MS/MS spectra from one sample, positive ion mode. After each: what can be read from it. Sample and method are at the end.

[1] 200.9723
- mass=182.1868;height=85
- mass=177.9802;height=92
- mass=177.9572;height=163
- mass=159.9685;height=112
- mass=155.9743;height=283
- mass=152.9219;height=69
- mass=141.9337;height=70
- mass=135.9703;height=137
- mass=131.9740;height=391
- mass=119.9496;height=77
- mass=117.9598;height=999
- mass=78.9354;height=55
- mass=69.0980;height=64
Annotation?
Reads as inorganic or metal-containing ion. Retention 400 s.

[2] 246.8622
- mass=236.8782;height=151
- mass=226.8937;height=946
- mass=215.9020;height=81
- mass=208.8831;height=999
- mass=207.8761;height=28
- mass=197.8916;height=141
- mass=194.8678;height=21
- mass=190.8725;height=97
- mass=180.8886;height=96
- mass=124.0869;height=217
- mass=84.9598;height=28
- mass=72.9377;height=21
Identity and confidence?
Reads as inorganic or metal-containing ion. Retention 410 s.

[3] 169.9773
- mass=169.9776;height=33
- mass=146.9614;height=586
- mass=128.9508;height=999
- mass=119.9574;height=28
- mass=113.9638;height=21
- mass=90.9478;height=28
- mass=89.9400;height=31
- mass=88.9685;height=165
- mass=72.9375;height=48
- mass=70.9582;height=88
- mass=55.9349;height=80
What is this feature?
Reads as inorganic or metal-containing ion. Retention 411 s.

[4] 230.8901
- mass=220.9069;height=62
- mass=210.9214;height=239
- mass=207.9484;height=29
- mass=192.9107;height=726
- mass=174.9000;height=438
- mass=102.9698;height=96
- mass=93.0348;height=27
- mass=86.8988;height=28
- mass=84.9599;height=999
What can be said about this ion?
Reads as inorganic or metal-containing ion. Retention 409 s.

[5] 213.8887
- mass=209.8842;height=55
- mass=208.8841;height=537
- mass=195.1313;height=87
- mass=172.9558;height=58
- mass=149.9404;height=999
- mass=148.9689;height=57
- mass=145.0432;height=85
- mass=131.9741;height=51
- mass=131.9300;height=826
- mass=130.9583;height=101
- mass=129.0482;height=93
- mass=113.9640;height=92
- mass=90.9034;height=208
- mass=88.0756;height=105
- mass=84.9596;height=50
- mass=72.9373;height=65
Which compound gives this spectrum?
Reads as inorganic or metal-containing ion. Retention 411 s.

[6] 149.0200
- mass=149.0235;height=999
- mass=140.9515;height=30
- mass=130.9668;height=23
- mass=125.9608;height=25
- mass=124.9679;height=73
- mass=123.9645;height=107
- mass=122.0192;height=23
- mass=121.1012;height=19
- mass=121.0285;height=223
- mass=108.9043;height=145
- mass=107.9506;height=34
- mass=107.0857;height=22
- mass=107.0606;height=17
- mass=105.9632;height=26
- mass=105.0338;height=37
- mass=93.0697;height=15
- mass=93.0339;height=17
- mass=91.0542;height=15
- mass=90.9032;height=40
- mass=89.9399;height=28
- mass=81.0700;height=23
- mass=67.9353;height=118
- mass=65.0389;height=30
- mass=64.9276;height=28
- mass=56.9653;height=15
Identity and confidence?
Reads as inorganic or metal-containing ion. Retention 400 s.

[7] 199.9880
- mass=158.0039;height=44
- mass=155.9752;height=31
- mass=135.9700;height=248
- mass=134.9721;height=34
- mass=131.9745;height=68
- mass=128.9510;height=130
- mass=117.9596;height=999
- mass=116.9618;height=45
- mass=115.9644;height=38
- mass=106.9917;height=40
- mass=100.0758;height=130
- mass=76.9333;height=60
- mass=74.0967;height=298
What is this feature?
Reads as inorganic or metal-containing ion. Retention 411 s.

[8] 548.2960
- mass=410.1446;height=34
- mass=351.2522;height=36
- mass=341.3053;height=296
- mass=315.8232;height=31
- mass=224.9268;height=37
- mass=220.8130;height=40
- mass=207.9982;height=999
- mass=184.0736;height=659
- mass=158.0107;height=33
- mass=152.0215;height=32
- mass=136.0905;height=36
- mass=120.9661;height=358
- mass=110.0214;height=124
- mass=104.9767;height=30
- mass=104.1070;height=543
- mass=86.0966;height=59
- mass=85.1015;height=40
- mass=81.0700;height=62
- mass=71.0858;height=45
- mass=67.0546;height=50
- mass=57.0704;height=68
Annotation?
Likely the lipid LPS 18:0 (C24H48NO9P, [M+Na]+). Retention 399 s.
Peaks:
- 57.0704: C4H9+
- 67.0546: C5H7+
- 71.0858: C5H11+
- 81.0700: C6H9+
- 85.1015: C6H13+
- 86.0966: C5H12N+
- 104.1070: C5H14NO+
- 110.0214: C3H5NNaO2+
- 207.9982: C3H8NNaO6P+
- 341.3053: C21H41O3+

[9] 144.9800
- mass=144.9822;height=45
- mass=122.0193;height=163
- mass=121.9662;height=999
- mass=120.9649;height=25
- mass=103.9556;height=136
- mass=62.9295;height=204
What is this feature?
Reads as inorganic or metal-containing ion. Retention 402 s.

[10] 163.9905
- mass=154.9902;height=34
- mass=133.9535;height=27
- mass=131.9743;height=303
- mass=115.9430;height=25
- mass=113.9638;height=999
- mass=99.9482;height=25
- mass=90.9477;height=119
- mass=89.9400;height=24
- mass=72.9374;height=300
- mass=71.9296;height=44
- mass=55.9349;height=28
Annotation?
Reads as inorganic or metal-containing ion. Retention 410 s.

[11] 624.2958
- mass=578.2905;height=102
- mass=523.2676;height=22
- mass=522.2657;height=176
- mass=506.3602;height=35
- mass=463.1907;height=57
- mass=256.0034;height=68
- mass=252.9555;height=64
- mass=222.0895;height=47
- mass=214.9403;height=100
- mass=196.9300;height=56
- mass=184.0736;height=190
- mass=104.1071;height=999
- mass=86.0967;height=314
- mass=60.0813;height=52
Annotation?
Precursor loses CH2O2 to 578.2905. By mass alone: 104.1071 C5H14NO+, 86.0967 C5H12N+, 60.0813 C3H10N+. Commonly read as 104.1071 (choline), though other structures fit. Formula candidates: C30H51KNO8S+ (91% of fragment height). Retention 411 s.

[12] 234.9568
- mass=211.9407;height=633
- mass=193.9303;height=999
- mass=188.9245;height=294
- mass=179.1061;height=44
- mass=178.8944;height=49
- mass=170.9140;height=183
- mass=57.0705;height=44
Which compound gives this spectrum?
Reads as inorganic or metal-containing ion. Retention 400 s.

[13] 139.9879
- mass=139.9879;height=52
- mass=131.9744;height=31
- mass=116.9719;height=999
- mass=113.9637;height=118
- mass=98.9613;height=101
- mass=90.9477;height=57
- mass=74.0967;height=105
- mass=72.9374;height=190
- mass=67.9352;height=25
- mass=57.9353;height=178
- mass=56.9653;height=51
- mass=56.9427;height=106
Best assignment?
Reads as inorganic or metal-containing ion. Retention 399 s.

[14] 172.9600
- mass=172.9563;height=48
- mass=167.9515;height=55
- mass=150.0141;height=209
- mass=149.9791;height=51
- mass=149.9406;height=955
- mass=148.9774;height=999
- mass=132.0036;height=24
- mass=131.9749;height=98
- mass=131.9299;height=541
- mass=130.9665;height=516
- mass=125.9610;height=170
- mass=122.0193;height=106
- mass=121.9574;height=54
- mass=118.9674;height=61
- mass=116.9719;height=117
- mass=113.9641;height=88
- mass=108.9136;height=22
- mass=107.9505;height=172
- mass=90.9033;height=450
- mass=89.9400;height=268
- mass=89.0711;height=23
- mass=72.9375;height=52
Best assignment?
Reads as inorganic or metal-containing ion. Retention 412 s.

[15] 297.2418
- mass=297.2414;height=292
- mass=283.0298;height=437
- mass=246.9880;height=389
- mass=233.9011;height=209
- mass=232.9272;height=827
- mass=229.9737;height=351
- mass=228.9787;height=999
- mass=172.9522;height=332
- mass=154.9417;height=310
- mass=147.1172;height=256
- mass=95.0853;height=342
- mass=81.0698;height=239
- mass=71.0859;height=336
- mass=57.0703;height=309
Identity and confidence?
Ion formula probably C18H33O3+. A better scan would help confirm this. Some main peaks are unassigned, so the spectrum may be mixed. Retention 406 s.

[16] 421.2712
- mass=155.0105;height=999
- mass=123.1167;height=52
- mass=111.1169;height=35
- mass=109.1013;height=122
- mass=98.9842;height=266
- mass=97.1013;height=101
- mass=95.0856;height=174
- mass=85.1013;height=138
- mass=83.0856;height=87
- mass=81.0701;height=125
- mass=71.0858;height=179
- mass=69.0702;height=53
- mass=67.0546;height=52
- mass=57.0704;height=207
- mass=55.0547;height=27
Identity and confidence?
Ion formula probably C23H42KO4+. Another ion of the same compound would help confirm this. Retention 406 s.
Peaks:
- 57.0704: C4H9+
- 67.0546: C5H7+
- 69.0702: C5H9+
- 71.0858: C5H11+
- 81.0701: C6H9+
- 83.0856: C6H11+
- 85.1013: C6H13+
- 95.0856: C7H11+
- 97.1013: C7H13+
- 98.9842: C2H4KO2+
- 109.1013: C8H13+
- 123.1167: C9H15+
- 155.0105: C5H8KO3+

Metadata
Species: Mus musculus
Acquired on: Q Exactive
Preparation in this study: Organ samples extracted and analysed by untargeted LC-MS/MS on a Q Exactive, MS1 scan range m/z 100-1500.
Material: spleen
Sex: female
Data set: ABX 3D Mouse Plates 22-28
